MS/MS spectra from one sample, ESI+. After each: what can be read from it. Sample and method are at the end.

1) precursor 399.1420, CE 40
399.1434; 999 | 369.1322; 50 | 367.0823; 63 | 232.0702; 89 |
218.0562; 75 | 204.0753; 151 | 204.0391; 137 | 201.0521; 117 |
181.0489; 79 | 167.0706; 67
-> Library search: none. No confident formula. Precursor loses CH2O to 369.1322. The spectrum may be mixed. Retention 5.6 min.

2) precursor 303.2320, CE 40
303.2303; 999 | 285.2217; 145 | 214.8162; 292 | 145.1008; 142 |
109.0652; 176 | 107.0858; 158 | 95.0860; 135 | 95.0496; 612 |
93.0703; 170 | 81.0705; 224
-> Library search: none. No confident formula. By mass alone: 145.1008 C11H13+, 109.0652 C7H9O+, 107.0858 C8H11+, 95.0860 C7H11+, 95.0496 C6H7O+, 93.0703 C7H9+, 81.0705 C6H9+. The spectrum may be mixed. Retention 5.6 min.

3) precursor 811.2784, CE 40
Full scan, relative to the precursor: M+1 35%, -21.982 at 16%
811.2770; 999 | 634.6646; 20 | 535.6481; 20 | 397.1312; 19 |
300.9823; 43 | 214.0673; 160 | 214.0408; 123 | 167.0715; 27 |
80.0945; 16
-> Tentative composition C39H48NaO17+. Another ion of the same compound would help confirm this. Retention 5.6 min.

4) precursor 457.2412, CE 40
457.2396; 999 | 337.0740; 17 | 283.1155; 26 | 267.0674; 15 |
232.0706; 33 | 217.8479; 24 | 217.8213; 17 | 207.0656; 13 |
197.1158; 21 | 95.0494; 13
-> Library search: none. No confident formula. By mass alone: 95.0494 C6H7O+. The spectrum may be mixed. Retention 5.6 min.

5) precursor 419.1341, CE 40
300.9703; 233 | 233.0813; 519 C13H13O4+ (C8H10O5 lost) | 223.0602; 904 C11H11O5+ (C10H12O4 lost) | 209.0807; 525 C11H13O4+ |
191.0701; 346 C11H11O3+ | 181.0497; 999 C9H9O4+ | 177.0542; 301 C10H9O3+ | 167.0703; 734 C9H11O3+ |
161.0598; 270 C10H9O2+ | 151.0390; 514 C8H7O3+
-> Likely formula C21H22O9 ([M+H]+, ion C21H23O9+). Confidence 0.76. The spectrum may be mixed. Retention 5.6 min.

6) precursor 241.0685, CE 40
241.0656; 999 | 216.0167; 446 | 195.1376; 630 | 181.0479; 853 C7H10NaO4+ (C2H4O2 lost) |
157.0858; 567 C8H13O3+ (CHNaO3 lost) | 111.0807; 646 C7H11O+ (C2H3NaO5 lost) | 93.0703; 573 C7H9+ (C2H5NaO6 lost) | 81.0705; 444 C6H9+ (C3H5NaO6 lost) |
69.0341; 589 C4H5O+ (C5H9NaO5 lost) | 58.0658; 606
-> Likely formula C9H14O6 ([M+Na]+, ion C9H14NaO6+). This scan alone may not settle the call. Confidence 0.77. The spectrum may be mixed. Retention 5.6 min.

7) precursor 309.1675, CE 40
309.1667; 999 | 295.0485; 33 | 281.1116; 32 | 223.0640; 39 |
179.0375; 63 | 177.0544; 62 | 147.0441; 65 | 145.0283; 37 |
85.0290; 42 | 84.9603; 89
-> Composition C15H26NaO5+; not identified further. This scan alone may not settle the call. The spectrum may be mixed. Retention 5.6 min.

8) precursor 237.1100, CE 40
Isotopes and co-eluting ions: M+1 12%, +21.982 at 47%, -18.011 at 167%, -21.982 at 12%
237.1095; 999 C11H18NaO4+ (precursor) | 219.1010; 97 | 216.0849; 29 | 205.0837; 28 C10H14NaO3+ (CH4O lost) |
205.0504; 29 | 191.1066; 39 | 179.0702; 28 | 177.0912; 35 C11H13O2+ (H5NaO2 lost) |
175.1100; 28 C10H16NaO+ (CH2O3 lost) | 131.0853; 33 C10H11+ (CH7NaO4 lost)
-> Likely formula C11H18O4 ([M+Na]+, ion C11H18NaO4+). This scan alone may not settle the call. Confidence 0.87. Retention 5.6 min.

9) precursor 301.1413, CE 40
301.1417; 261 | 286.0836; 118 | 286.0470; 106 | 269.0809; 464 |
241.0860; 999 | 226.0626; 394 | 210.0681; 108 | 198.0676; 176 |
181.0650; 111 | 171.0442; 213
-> Tentative composition C16H22NaO4+. May be an in-source fragment. Some main peaks are unassigned, so the spectrum may be mixed. The spectrum may be mixed. Retention 5.6 min.

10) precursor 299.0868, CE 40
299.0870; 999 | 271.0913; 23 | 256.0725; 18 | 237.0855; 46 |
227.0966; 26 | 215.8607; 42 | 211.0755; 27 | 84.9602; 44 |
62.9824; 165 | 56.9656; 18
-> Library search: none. No confident formula. The spectrum may be mixed. Retention 5.6 min.

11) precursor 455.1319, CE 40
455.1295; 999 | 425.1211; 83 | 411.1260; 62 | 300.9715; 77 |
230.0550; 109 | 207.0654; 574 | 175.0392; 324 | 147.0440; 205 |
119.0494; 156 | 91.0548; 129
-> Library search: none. No confident formula. By mass alone: 91.0548 C7H7+. The spectrum may be mixed. Retention 5.6 min.

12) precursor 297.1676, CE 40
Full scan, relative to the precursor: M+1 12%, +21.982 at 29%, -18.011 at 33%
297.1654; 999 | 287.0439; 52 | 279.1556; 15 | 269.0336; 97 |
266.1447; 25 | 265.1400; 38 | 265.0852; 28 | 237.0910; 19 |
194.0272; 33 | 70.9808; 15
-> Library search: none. No confident formula. Retention 5.6 min.

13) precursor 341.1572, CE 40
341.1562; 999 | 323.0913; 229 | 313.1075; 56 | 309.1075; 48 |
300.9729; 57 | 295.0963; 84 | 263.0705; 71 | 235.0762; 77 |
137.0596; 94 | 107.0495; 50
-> Probably not a sample metabolite as such: calcium adduct ion, CaC15H29N2O2S+. Confidence 0.52. The spectrum may be mixed. Retention 5.6 min.

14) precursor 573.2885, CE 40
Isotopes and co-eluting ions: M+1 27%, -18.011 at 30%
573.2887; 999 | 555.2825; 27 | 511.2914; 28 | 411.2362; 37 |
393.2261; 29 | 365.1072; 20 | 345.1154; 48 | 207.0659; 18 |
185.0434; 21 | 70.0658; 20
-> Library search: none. No confident formula. Precursor loses C6H10O5 to 411.2362, C6H12O6 to 393.2261. By mass alone: 70.0658 C4H8N+. Retention 5.6 min.

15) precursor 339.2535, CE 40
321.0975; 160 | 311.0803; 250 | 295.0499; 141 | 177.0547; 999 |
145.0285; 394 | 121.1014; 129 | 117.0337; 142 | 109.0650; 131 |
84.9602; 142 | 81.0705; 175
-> Composition C20H35O4+; not identified further. Another ion of the same compound would help confirm this. The spectrum may be mixed. Retention 5.6 min.

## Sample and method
Source: Triticum aestivum
Instrument: Thermo Q Exactive HF-X Orbitrap
Method: positive polarity, C18
Strain: Zhengmai 7698
Extract: 80% methanol
Material: grain
This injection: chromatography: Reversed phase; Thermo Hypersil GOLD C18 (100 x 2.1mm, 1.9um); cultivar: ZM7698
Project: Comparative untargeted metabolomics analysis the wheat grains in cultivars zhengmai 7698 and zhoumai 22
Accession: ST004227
